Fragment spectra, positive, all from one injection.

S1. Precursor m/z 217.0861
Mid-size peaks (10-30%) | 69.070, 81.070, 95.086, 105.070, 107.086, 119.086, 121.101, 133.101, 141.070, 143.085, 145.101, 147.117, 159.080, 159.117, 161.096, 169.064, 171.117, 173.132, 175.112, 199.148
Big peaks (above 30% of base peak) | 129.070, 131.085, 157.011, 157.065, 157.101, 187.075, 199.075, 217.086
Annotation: By mass alone: 81.070 C6H9+, 69.070 C5H9+. RT = 183 s

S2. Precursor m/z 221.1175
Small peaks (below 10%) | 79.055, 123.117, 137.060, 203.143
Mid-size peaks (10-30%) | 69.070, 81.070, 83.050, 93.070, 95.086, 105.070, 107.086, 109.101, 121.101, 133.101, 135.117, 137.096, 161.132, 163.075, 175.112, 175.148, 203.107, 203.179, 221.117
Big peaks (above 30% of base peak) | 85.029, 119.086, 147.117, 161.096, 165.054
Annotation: By mass alone: 81.070 C6H9+, 79.055 C6H7+, 69.070 C5H9+. RT = 185 s

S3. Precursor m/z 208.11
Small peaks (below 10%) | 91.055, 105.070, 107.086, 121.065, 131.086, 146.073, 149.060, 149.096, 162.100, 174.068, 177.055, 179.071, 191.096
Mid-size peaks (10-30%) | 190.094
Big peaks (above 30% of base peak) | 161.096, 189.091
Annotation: No annotation. RT = 186 s

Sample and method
Organism: Euphorbiaceae
MS platform: Q-Exactive Plus
Study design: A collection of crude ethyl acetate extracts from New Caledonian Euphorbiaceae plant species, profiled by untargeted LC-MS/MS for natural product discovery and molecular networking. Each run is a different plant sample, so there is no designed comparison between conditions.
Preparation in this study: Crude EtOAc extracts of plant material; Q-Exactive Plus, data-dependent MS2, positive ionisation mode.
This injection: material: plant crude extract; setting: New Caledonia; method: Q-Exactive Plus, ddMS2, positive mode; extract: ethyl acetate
Data set: New Caledonian Euphorbiaceae part1
